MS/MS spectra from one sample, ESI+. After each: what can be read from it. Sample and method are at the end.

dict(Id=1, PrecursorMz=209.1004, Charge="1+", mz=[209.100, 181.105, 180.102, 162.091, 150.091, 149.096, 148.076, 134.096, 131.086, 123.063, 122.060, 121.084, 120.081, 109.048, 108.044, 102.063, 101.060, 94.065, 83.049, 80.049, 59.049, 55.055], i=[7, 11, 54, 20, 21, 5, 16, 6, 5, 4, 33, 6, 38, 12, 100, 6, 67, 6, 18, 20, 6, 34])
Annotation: The ion is C11H14NO3+. What was isolated is the M+1 isotope of that ion. Observed at 2.7 min.

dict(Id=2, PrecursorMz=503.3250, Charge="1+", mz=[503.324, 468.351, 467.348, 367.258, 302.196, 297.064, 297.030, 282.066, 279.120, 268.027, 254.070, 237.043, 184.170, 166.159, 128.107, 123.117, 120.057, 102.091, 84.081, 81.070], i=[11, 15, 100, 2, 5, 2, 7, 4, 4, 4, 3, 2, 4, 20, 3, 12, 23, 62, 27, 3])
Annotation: Mass differences fit HCl to 467.348. Small ions: 166.159 C11H20N+, 123.117 C9H15+, 102.091 C5H12NO+, 84.081 C5H10N+. Possible markers: 84.081 (lysine or pipecolate immonium). Formula: undetermined. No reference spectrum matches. Observed at 2.7 min.

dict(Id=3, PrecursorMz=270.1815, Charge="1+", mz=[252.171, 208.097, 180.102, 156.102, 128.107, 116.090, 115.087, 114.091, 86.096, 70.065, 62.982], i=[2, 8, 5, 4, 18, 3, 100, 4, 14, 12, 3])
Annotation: Likely formula C13H23N3O3 ([M+H]+, ion C13H24N3O3+). Likely class: Carboxylic acids and derivatives. Observed at 2.7 min.

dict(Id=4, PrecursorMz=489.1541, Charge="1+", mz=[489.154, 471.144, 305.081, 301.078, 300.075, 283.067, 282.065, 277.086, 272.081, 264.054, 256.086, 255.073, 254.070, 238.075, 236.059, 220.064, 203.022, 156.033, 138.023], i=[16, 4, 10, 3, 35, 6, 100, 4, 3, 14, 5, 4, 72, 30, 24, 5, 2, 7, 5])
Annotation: Tentative formulas, best first: C20H29N2O10S+, score 0.13. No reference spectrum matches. Observed at 2.7 min.

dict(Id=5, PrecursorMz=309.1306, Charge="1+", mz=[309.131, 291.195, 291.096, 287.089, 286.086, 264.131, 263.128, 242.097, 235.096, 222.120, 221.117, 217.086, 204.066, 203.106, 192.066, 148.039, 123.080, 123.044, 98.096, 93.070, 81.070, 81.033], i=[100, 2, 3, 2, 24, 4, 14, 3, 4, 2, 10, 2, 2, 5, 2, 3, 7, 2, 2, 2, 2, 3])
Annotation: Ion formula probably C14H22NaO6+. This spectrum alone may not be enough to confirm it. Observed at 2.7 min.

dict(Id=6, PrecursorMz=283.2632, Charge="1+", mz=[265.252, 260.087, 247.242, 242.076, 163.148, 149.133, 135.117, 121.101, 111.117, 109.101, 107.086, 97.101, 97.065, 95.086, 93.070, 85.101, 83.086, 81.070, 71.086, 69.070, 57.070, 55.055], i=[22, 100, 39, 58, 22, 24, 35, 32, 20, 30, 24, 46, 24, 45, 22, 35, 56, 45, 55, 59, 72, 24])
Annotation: Mass differences fit H2O to 265.252, 2 H2O to 247.242. The ion is C18H35O2+. Observed at 2.8 min.

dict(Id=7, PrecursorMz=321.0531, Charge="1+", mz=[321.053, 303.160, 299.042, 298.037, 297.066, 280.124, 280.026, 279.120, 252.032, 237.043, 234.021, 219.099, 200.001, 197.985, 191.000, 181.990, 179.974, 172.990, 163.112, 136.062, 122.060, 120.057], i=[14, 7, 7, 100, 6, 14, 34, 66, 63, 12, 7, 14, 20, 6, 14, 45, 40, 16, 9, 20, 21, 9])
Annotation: Reads as iron adduct ion (FeC13H17N2O4+). Observed at 2.7 min.

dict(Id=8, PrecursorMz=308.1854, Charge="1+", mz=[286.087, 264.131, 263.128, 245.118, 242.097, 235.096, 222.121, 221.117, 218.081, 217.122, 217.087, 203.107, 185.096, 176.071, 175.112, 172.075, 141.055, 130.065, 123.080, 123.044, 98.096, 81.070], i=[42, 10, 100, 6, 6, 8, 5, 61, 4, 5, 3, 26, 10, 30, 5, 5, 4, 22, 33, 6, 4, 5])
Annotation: Mass differences fit C2H7N to 263.128. Ion formula probably C17H26NO4+. Observed at 2.8 min.

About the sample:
Source: Alternaria
Acquired on: Q Exactive
Material: fungal culture extract
Extract: ethyl acetate
Method: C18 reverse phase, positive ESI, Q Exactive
Time: 3 weeks
Study: Chemical and Genetic Fungal Diversity
